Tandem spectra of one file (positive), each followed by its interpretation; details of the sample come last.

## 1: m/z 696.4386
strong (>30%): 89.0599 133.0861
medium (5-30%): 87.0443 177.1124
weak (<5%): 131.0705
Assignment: Likely HO-PEG15-OH, OCCOCCOCCOCCOCCOCCOCCOCCOCCOCCOCCOCCOCCOCCOCCO (C30H62O16, [M+NH4]+). Estimated probability 0.89. Retention time: 2.9 min.
Peak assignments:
m/z 177.1124 C8H17O4+ (piece *CCOCCOCCOCCO)
m/z 133.0861 C6H13O3+ (piece *CCOCCOCCO)
m/z 131.0705 C6H11O3+
m/z 89.0599 C4H9O2+ (piece *CCOCCO)
m/z 87.0443 C4H7O2+
Chance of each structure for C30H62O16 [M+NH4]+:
HO-PEG15-OH, OCCOCCOCCOCCOCCOCCOCCOCCOCCOCCOCCOCCOCCOCCOCCO (0.89)
not listed (0.11)

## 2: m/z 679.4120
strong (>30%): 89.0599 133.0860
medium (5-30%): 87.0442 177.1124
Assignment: Likely HO-PEG15-OH, OCCOCCOCCOCCOCCOCCOCCOCCOCCOCCOCCOCCOCCOCCOCCO (C30H62O16, [M+H]+). Class: Organooxygen compounds. Estimated probability 0.86. Retention time: 2.9 min.
Peak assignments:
m/z 177.1124 C8H17O4+ (piece *CCOCCOCCOCCO)
m/z 133.0860 C6H13O3+ (piece *CCOCCOCCO)
m/z 89.0599 C4H9O2+ (piece *CCOCCO)
m/z 87.0442 C4H7O2+
Chance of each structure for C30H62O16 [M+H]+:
HO-PEG15-OH, OCCOCCOCCOCCOCCOCCOCCOCCOCCOCCOCCOCCOCCOCCOCCO (0.86)
not listed (0.14)

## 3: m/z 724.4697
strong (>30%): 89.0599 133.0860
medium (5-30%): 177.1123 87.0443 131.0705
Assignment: Tentative composition C32H70NO16+. Estimated probability 0.59. Retention time: 2.9 min.
Peak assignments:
m/z 177.1123 C8H17O4+
m/z 133.0860 C6H13O3+
m/z 131.0705 C6H11O3+
m/z 89.0599 C4H9O2+
m/z 87.0443 C4H7O2+
Chance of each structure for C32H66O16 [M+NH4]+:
OCCOCCOCCOCCOCCOCCOCCOCCCCOCCOCCOCCOCCOCCOCCOCCO (in silico) (0.11)
CCOCCOCCOCCOCCOCCOCCOCCOCCOCCOCCOCCOCCOCCOCCOCCO (0.04)
not listed (0.85)

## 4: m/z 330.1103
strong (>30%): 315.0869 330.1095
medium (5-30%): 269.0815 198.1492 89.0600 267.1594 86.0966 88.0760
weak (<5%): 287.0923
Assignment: Likely metal adduct ion. Estimated probability 0.59. Retention time: 2.9 min.

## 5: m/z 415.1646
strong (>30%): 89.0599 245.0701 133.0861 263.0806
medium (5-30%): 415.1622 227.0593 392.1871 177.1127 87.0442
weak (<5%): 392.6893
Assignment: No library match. Candidate ion formulas, none certain: C16H33O8P2+ (85% of fragment height); C17H27N4O6S+ (82% of fragment height). The first would be C16H32O8P2 as [M+H]+. Assuming C16H33O8P2+: fragment formulas: 263.0806 C7H21O6P2+, 245.0701 C7H19O5P2+, 227.0593 C7H17O4P2+, 177.1127 C8H17O4+, 133.0861 C6H13O3+, 89.0599 C4H9O2+, 87.0442 C4H7O2+. Retention time: 2.9 min.

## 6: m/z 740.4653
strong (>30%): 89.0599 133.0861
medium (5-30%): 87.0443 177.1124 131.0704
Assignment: Likely HO-PEG16-OH, OCCOCCOCCOCCOCCOCCOCCOCCOCCOCCOCCOCCOCCOCCOCCOCCO (C32H66O17, [M+NH4]+). Class: Organooxygen compounds. Estimated probability 0.84. Retention time: 3.0 min.
Peak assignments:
m/z 177.1124 C8H17O4+ (piece *CCOCCOCCOCCO)
m/z 133.0861 C6H13O3+ (piece *CCOCCOCCO)
m/z 131.0704 C6H11O3+
m/z 89.0599 C4H9O2+ (piece *CCOCCO)
m/z 87.0443 C4H7O2+
Chance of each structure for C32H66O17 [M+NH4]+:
HO-PEG16-OH, OCCOCCOCCOCCOCCOCCOCCOCCOCCOCCOCCOCCOCCOCCOCCOCCO (0.84)
not listed (0.16)

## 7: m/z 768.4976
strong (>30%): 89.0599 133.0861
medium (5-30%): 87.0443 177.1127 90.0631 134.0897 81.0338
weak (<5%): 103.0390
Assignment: Likely formula C34H70O17 ([M+NH4]+, ion C34H74NO17+). Class: Organooxygen compounds. Estimated probability 0.81. Retention time: 3.0 min.
Peak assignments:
m/z 177.1127 C8H17O4+
m/z 133.0861 C6H13O3+
m/z 103.0390 C4H7O3+
m/z 89.0599 C4H9O2+
m/z 87.0443 C4H7O2+
m/z 81.0338 C5H5O+
Chance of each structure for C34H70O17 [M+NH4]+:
CCOCCOCCOCCOCCOCCOCCOCCOCCOCCOCCOCCOCCOCCOCCOCCOCCO (in silico) (0.14)
not listed (0.86)

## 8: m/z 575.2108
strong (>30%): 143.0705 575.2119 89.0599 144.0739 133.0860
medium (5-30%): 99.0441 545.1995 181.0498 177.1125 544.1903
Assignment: Tentative composition C27H36NaO12+. Estimated probability 0.74. Retention time: 3.0 min.
Peak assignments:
m/z 575.2119 C27H36NaO12+ (precursor)
m/z 545.1995 C26H34NaO11+ loss of CH2O
m/z 181.0498 C9H9O4+
m/z 177.1125 C8H17O4+
m/z 143.0705 C7H11O3+
m/z 133.0860 C6H13O3+
m/z 99.0441 C5H7O2+
m/z 89.0599 C4H9O2+

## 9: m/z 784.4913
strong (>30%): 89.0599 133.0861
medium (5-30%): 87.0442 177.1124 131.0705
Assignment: Likely HO-PEG17-OH, OCCOCCOCCOCCOCCOCCOCCOCCOCCOCCOCCOCCOCCOCCOCCOCCOCCO (C34H70O18, [M+NH4]+). Class: Organooxygen compounds. Estimated probability 0.87. Retention time: 3.0 min.
Peak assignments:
m/z 177.1124 C8H17O4+ (piece *CCOCCOCCOCCO)
m/z 133.0861 C6H13O3+ (piece *CCOCCOCCO)
m/z 131.0705 C6H11O3+
m/z 89.0599 C4H9O2+ (piece *CCOCCO)
m/z 87.0442 C4H7O2+
Chance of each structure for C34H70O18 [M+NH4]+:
HO-PEG17-OH, OCCOCCOCCOCCOCCOCCOCCOCCOCCOCCOCCOCCOCCOCCOCCOCCOCCO (0.87)
not listed (0.13)

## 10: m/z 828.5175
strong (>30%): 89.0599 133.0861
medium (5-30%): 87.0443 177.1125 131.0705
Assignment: Likely OCCOCCOCCOCCOCCOCCOCCOCCOCCOCCOCCOCCOCCOCCOCCOCCOCCOCCO (C36H74O19, [M+NH4]+). Estimated probability 0.70. Retention time: 3.0 min.
Peak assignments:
m/z 177.1125 C8H17O4+ (piece *CCOCCOCCOCCO)
m/z 133.0861 C6H13O3+ (piece *CCOCCOCCO)
m/z 131.0705 C6H11O3+
m/z 89.0599 C4H9O2+ (piece *CCOCCO)
m/z 87.0443 C4H7O2+
Chance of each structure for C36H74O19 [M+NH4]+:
OCCOCCOCCOCCOCCOCCOCCOCCOCCOCCOCCOCCOCCOCCOCCOCCOCCOCCO (0.70)
not listed (0.30)

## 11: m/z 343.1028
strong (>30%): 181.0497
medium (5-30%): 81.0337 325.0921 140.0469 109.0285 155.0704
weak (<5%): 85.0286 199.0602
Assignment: [M+H-H2O]+ of C15H20O10; a weak lead is COc1cc(C(=O)OCC2OC(O)C(O)C(O)C2O)cc(OC)c1O or something close to it. Class: Tannins. Estimated probability 0.59. Retention time: 3.1 min.
Peak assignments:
m/z 325.0921 C15H17O8+ loss of H2O
m/z 199.0602 C9H11O5+
m/z 181.0497 C9H9O4+
m/z 155.0704 C8H11O3+
m/z 109.0285 C6H5O2+
m/z 85.0286 C4H5O2+
m/z 81.0337 C5H5O+
Chance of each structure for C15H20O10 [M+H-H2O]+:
COc1cc(C(=O)OCC2OC(O)C(O)C(O)C2O)cc(OC)c1O (0.59)
Benzoic acid + 1O, 2MeO, O-Hex, COc1cc(C(=O)OC2OC(CO)C(O)C(O)C2O)cc(OC)c1O (0.05)
not listed (0.36)

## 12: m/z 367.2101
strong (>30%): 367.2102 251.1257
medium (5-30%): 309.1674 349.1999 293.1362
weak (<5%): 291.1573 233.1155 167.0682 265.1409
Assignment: Likely formula C18H32O6 ([M+Na]+, ion C18H32NaO6+). Estimated probability 0.88. Retention time: 3.1 min.
Peak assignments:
m/z 367.2102 C18H32NaO6+ (precursor)
m/z 349.1999 C18H30NaO5+ loss of H2O
m/z 309.1674 C15H26NaO5+ loss of C3H6O
m/z 293.1362 C14H22NaO5+ loss of C4H10O
m/z 291.1573 C15H24NaO4+ loss of C3H8O2
m/z 265.1409 C13H22NaO4+
m/z 251.1257 C12H20NaO4+
m/z 233.1155 C12H18NaO3+
m/z 167.0682 C7H12NaO3+

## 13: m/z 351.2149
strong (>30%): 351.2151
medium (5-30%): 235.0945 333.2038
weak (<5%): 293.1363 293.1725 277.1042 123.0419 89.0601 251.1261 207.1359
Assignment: Likely formula C18H32O5 ([M+Na]+, ion C18H32NaO5+). Estimated probability 0.74. Retention time: 3.1 min.
Peak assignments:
m/z 351.2151 C18H32NaO5+ (precursor)
m/z 333.2038 C18H30NaO4+ loss of H2O
m/z 293.1725 C15H26NaO4+ loss of C3H6O
m/z 293.1363 C14H22NaO5+ loss of C4H10
m/z 251.1261 C12H20NaO4+
m/z 235.0945 C11H16NaO4+
m/z 207.1359 C11H20NaO2+
m/z 123.0419 C5H8NaO2+

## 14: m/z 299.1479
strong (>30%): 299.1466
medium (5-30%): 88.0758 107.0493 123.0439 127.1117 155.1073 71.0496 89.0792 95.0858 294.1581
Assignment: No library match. Formula: undetermined. By mass alone: 155.1073 C9H15O2+, 127.1117 C8H15O+, 123.0439 C7H7O2+, 107.0493 C7H7O+, 95.0858 C7H11+, 88.0758 C4H10NO+, 71.0496 C4H7O+. Retention time: 3.2 min.

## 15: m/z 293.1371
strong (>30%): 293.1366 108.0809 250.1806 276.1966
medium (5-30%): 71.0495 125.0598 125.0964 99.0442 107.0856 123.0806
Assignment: Tentative composition C14H22NaO5+. This ion alone may not settle the call. Estimated probability 0.81. Retention time: 3.2 min.
Peak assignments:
m/z 293.1366 C14H22NaO5+ (precursor)
m/z 125.0964 C8H13O+
m/z 125.0598 C7H9O2+
m/z 123.0806 C8H11O+
m/z 107.0856 C8H11+
m/z 99.0442 C5H7O2+
m/z 71.0495 C4H7O+

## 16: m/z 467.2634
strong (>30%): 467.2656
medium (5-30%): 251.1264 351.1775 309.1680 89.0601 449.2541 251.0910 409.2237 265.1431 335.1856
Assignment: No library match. Formula: undetermined. Precursor loses H2O to 449.2541. By mass alone: 89.0601 C4H9O2+. Often a marker: 89.0601 (polyethylene glycol unit); isomers are possible. Retention time: 3.3 min.

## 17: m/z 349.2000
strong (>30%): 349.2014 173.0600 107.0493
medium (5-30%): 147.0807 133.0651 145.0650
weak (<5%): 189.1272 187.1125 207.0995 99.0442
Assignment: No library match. Candidate ion formulas, none certain: C20H29O5+ (89% of fragment height). Assuming C20H29O5+: assigned ions: 189.1272 C13H17O+, 187.1125 C13H15O+, 173.0600 C11H9O2+, 147.0807 C10H11O+, 145.0650 C10H9O+, 133.0651 C9H9O+, 107.0493 C7H7O+, 99.0442 C5H7O2+. Retention time: 3.4 min.

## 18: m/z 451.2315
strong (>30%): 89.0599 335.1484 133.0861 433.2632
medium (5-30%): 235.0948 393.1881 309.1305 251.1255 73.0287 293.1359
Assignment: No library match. Formula: undetermined. By mass alone: 133.0861 C6H13O3+, 89.0599 C4H9O2+, 73.0287 C3H5O2+. Often a marker: 133.0861 (polyethylene glycol unit), 89.0599 (polyethylene glycol unit); isomers are possible. Retention time: 3.4 min.

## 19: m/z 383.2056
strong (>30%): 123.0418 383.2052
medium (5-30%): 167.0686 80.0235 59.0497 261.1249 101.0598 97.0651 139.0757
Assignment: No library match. Formula: undetermined. By mass alone: 139.0757 C8H11O2+, 101.0598 C5H9O2+, 97.0651 C6H9O+, 59.0497 C3H7O+. Retention time: 3.4 min.

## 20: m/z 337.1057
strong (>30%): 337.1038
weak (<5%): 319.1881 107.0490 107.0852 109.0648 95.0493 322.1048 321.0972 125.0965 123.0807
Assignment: Tentative composition C15H22KO6+. This scan alone may not settle the call. Estimated probability 0.55. Retention time: 3.4 min.
Peak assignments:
m/z 337.1038 C15H22KO6+ (precursor)
m/z 125.0965 C8H13O+
m/z 123.0807 C8H11O+
m/z 109.0648 C7H9O+
m/z 107.0852 C8H11+
m/z 107.0490 C7H7O+
m/z 95.0493 C6H7O+

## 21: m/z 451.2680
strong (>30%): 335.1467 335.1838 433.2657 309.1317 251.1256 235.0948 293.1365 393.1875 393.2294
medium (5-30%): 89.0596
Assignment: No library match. Formula: undetermined. By mass alone: 89.0596 C4H9O2+. Often a marker: 89.0596 (polyethylene glycol unit); isomers are possible. Retention time: 3.4 min.

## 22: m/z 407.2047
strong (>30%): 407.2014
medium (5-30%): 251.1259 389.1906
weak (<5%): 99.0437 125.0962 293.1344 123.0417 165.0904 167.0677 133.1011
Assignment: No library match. Formula: undetermined. By mass alone: 133.1011 C10H13+, 125.0962 C8H13O+. Retention time: 3.5 min.

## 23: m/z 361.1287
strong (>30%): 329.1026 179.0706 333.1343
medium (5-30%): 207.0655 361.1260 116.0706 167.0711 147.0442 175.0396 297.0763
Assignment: Likely formula C19H20O7 ([M+H]+, ion C19H21O7+). Estimated probability 0.73. Retention time: 3.5 min.
Peak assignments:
m/z 361.1260 C19H21O7+ (precursor)
m/z 333.1343 C18H21O6+ loss of CO
m/z 329.1026 C18H17O6+ loss of CH4O
m/z 297.0763 C17H13O5+ loss of C2H8O2
m/z 207.0655 C11H11O4+
m/z 179.0706 C10H11O3+
m/z 175.0396 C10H7O3+
m/z 167.0711 C9H11O3+
m/z 147.0442 C9H7O2+

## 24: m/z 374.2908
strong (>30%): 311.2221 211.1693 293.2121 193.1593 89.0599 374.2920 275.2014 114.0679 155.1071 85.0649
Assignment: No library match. Candidate ion formulas, none certain: C20H40NO5+ (84% of fragment height). Assuming C20H40NO5+: assigned ions: 311.2221 C18H31O4+, 293.2121 C18H29O3+, 275.2014 C18H27O2+, 211.1693 C13H23O2+, 193.1593 C13H21O+, 155.1071 C9H15O2+, 85.0649 C5H9O+. Retention time: 3.5 min.

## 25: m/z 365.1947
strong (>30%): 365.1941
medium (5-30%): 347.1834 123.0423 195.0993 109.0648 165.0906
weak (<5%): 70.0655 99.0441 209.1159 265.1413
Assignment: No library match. Formula: undetermined. Precursor loses H2O to 347.1834. By mass alone: 109.0648 C7H9O+, 99.0441 C5H7O2+, 70.0655 C4H8N+. Often a marker: 70.0655 (proline immonium); isomers are possible. Retention time: 3.5 min.

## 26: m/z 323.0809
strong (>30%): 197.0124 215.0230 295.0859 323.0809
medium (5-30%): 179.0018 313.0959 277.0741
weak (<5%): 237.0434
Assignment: Likely metal adduct ion. Estimated probability 0.71. Retention time: 3.8 min.

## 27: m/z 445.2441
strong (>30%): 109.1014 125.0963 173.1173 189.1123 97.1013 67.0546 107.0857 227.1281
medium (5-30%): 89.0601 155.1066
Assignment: Likely formula C22H36O9 ([M+H]+, ion C22H37O9+). Estimated probability 0.71. Retention time: 3.8 min.
Peak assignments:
m/z 227.1281 C12H19O4+
m/z 189.1123 C9H17O4+
m/z 173.1173 C9H17O3+
m/z 155.1066 C9H15O2+
m/z 125.0963 C8H13O+
m/z 109.1014 C8H13+
m/z 107.0857 C8H11+
m/z 97.1013 C7H13+
m/z 89.0601 C4H9O2+
m/z 67.0546 C5H7+

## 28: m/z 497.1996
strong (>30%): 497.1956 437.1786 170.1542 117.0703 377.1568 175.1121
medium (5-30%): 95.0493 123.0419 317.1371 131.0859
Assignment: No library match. Formula: undetermined. Precursor loses C2H4O2 to 437.1786, C6H12O6 to 317.1371. By mass alone: 170.1542 C10H20NO+, 131.0859 C10H11+, 117.0703 C9H9+, 95.0493 C6H7O+. Retention time: 3.9 min.

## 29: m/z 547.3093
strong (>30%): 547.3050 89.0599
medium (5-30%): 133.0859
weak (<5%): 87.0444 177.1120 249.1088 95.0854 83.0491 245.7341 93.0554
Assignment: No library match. Formula: undetermined. By mass alone: 133.0859 C6H13O3+, 95.0854 C7H11+, 89.0599 C4H9O2+, 87.0444 C4H7O2+, 83.0491 C5H7O+. Often a marker: 133.0859 (polyethylene glycol unit), 89.0599 (polyethylene glycol unit); isomers are possible. Retention time: 4.0 min.

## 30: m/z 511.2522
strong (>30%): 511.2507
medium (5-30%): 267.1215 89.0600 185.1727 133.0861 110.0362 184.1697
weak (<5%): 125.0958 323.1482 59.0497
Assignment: Tentative composition C24H40NaO10+. This scan alone may not settle the call. Estimated probability 0.70. Retention time: 4.0 min.
Peak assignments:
m/z 511.2507 C24H40NaO10+ (precursor)
m/z 267.1215 C12H20NaO5+
m/z 133.0861 C6H13O3+
m/z 125.0958 C8H13O+
m/z 110.0362 C6H6O2+•
m/z 89.0600 C4H9O2+
m/z 59.0497 C3H7O+

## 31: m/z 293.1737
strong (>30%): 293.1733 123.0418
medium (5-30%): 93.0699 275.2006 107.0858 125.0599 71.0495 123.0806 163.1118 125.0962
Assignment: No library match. Formula: undetermined. By mass alone: 163.1118 C11H15O+, 125.0962 C8H13O+, 125.0599 C7H9O2+, 123.0806 C8H11O+, 107.0858 C8H11+, 93.0699 C7H9+, 71.0495 C4H7O+. Retention time: 4.0 min.

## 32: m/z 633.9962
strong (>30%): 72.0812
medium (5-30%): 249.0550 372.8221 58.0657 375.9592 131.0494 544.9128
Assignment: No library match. Formula: undetermined. By mass alone: 72.0812 C4H10N+, 58.0657 C3H8N+. Retention time: 4.0 min.

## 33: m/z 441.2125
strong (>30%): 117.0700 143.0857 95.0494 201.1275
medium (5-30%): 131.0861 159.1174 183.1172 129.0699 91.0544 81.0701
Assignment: Likely formula C22H32O9 ([M+H]+, ion C22H33O9+). Estimated probability 0.86. Retention time: 4.1 min.
Peak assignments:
m/z 201.1275 C14H17O+
m/z 183.1172 C14H15+
m/z 159.1174 C12H15+
m/z 143.0857 C11H11+
m/z 131.0861 C10H11+
m/z 129.0699 C10H9+
m/z 117.0700 C9H9+
m/z 95.0494 C6H7O+
m/z 91.0544 C7H7+
m/z 81.0701 C6H9+

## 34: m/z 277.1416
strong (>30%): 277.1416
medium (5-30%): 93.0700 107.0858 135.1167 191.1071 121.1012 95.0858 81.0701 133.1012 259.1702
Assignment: Likely formula C14H22O4 ([M+Na]+, ion C14H22NaO4+). This ion alone may not settle the call. Estimated probability 0.84. Retention time: 4.1 min.
Peak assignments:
m/z 277.1416 C14H22NaO4+ (precursor)
m/z 191.1071 C12H15O2+ loss of C2H7NaO2
m/z 135.1167 C10H15+
m/z 133.1012 C10H13+
m/z 121.1012 C9H13+
m/z 107.0858 C8H11+
m/z 95.0858 C7H11+
m/z 93.0700 C7H9+
m/z 81.0701 C6H9+

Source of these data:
Sample origin: Homo sapiens
Instrument: Q Exactive
This injection: time: day 18; clinical group: Staphylococcus aureus device infection; material: saliva swab; treatment: bacteriophage therapy with antibiotics; extract: methanol-water (4:1); method: C18 reverse phase, positive ESI, Q Exactive
Dataset: Bacteriophage
